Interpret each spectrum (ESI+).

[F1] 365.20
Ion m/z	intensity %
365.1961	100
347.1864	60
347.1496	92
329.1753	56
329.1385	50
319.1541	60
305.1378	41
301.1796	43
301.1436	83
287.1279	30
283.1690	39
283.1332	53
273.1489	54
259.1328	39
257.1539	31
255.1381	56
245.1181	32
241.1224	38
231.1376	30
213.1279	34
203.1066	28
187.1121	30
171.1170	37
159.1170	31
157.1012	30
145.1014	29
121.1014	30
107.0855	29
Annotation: Reads as calcium adduct ion (CaC16H36NO3Cl+). Elutes at 6.1 min.

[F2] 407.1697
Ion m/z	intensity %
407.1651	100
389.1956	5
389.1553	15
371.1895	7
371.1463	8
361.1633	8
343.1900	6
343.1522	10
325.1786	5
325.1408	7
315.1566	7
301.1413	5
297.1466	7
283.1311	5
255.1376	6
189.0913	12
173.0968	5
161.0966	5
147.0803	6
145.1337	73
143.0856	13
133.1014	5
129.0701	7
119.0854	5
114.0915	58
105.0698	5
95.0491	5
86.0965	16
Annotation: Reads as metal adduct ion. Elutes at 6.1 min.

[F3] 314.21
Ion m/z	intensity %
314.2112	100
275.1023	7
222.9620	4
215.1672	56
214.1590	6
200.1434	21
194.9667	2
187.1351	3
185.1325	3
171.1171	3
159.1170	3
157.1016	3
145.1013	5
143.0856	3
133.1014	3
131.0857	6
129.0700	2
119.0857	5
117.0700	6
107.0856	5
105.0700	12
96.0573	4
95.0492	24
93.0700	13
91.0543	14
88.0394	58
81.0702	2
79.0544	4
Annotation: Small ions: 171.1171 C13H15+, 131.0857 C10H11+, 119.0857 C9H11+, 117.0700 C9H9+, 107.0856 C8H11+, 105.0700 C8H9+, 95.0492 C6H7O+, 93.0700 C7H9+, 91.0543 C7H7+, 88.0394 C3H6NO2+, 79.0544 C6H7+. Commonly read as 91.0543 (benzyl or tropylium), though other structures fit. Elutes at 6.2 min.

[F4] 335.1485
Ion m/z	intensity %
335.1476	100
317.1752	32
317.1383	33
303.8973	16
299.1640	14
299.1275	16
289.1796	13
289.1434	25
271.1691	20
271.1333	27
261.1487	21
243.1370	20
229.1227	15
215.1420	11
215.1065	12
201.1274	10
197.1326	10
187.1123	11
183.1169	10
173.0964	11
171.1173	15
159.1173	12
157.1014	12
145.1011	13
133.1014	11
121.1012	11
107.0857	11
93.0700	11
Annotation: Small ions: 171.1173 C13H15+, 121.1012 C9H13+, 107.0857 C8H11+, 93.0700 C7H9+. Elutes at 6.2 min.

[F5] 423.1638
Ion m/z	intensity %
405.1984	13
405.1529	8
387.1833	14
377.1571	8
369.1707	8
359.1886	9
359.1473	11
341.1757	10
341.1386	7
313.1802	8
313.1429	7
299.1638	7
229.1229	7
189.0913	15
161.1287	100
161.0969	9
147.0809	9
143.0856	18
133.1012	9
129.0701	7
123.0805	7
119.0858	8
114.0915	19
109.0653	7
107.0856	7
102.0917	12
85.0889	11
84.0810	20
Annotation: Small ions: 161.1287 C7H17N2O2+, 143.0856 C11H11+, 129.0701 C10H9+, 123.0805 C8H11O+, 119.0858 C9H11+, 114.0915 C6H12NO+, 109.0653 C7H9O+, 107.0856 C8H11+, 102.0917 C5H12NO+, 84.0810 C5H10N+. Commonly read as 84.0810 (lysine or pipecolate immonium), though other structures fit. Elutes at 6.2 min.

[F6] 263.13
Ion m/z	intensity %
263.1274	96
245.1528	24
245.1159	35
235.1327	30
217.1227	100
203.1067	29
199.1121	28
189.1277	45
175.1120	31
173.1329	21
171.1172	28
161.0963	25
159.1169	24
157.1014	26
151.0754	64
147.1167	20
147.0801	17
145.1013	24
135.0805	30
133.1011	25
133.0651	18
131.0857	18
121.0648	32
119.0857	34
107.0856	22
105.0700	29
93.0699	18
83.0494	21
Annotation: Small ions: 173.1329 C13H17+, 171.1172 C13H15+, 147.1167 C11H15+, 131.0857 C10H11+, 119.0857 C9H11+, 107.0856 C8H11+, 105.0700 C8H9+, 93.0699 C7H9+, 83.0494 C5H7O+. Elutes at 6.3 min.

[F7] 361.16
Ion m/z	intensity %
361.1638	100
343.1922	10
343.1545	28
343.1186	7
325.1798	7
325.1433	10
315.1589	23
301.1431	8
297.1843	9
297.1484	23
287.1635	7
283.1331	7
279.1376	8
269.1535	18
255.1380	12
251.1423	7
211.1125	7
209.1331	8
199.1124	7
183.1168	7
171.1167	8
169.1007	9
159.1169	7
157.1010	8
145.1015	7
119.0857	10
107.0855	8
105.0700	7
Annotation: Small ions: 171.1167 C13H15+, 169.1007 C13H13+, 119.0857 C9H11+, 107.0855 C8H11+, 105.0700 C8H9+. Elutes at 6.3 min.

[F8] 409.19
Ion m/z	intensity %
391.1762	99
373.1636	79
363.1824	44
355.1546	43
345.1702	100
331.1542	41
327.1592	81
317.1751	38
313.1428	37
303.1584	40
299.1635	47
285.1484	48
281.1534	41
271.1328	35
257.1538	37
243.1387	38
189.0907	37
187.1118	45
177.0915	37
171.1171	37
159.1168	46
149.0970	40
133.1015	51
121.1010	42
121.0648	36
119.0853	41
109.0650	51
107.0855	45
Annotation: Reads as calcium adduct ion (CaC17H36NO5Cl+). Elutes at 6.3 min.

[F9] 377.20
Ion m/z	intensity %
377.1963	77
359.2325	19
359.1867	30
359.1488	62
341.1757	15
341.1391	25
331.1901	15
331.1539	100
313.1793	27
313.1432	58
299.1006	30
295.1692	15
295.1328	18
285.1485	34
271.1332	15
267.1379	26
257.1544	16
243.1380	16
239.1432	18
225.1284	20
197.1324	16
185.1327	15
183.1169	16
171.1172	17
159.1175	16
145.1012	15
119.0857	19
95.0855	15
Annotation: Small ions: 171.1172 C13H15+, 119.0857 C9H11+, 95.0855 C7H11+. Elutes at 6.3 min.

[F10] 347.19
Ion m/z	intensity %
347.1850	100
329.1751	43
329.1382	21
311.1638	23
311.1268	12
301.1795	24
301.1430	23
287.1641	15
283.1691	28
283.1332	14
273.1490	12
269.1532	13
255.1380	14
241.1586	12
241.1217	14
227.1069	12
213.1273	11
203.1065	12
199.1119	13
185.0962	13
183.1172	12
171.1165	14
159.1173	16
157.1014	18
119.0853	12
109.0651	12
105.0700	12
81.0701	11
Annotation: Small ions: 171.1165 C13H15+, 119.0853 C9H11+, 109.0651 C7H9O+, 105.0700 C8H9+, 81.0701 C6H9+. Elutes at 6.4 min.

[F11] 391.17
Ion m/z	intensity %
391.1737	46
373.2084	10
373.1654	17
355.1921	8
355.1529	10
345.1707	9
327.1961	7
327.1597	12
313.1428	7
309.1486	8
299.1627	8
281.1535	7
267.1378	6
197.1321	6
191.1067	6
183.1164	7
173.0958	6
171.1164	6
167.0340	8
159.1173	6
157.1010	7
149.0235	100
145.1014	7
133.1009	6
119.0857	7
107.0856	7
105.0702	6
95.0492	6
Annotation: Reads as calcium adduct ion (CaC16H33NO5S+). Elutes at 6.5 min.

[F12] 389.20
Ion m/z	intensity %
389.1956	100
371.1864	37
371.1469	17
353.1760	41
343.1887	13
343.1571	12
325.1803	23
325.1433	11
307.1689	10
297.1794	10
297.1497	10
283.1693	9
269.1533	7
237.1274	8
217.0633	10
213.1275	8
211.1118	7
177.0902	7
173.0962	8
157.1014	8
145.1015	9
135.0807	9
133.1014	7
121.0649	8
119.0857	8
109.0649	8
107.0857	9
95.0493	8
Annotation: Reads as metal adduct ion. Elutes at 6.6 min.

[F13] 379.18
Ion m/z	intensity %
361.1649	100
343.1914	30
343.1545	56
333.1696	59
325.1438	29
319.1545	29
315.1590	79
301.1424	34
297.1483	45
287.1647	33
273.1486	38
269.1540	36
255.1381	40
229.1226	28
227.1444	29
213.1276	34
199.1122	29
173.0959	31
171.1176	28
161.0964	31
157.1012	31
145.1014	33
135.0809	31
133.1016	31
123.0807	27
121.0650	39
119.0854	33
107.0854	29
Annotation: Reads as calcium adduct ion (CaC16H34NO4Cl+). Elutes at 6.7 min.

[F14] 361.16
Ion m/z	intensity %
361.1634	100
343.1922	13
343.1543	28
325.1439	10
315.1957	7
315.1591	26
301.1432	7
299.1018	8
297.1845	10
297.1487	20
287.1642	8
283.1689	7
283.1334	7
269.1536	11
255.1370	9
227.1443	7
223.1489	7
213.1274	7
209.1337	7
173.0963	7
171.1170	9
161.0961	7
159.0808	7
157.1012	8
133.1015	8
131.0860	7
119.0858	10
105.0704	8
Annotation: Small ions: 171.1170 C13H15+, 131.0860 C10H11+, 119.0858 C9H11+, 105.0704 C8H9+. Elutes at 6.8 min.

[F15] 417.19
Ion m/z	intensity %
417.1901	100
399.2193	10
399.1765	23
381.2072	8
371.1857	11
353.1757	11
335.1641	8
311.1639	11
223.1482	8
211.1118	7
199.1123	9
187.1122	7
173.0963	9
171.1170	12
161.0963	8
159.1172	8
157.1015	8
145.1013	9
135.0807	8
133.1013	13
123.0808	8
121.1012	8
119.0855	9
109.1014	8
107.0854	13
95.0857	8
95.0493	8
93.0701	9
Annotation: Small ions: 171.1170 C13H15+, 135.0807 C9H11O+, 123.0808 C8H11O+, 121.1012 C9H13+, 119.0855 C9H11+, 109.1014 C8H13+, 107.0854 C8H11+, 95.0857 C7H11+, 95.0493 C6H7O+, 93.0701 C7H9+. Elutes at 6.8 min.

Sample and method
Source given for the study: environmental samples
Instrument: Q Exactive
Sample metadata: latitude and longitude as deposited: 34.85 N, 121.41 W; extract: PPL solid-phase extraction, methanol elution; method: C18 reverse phase, positive ESI, Q Exactive; material: seawater dissolved organic matter
Study: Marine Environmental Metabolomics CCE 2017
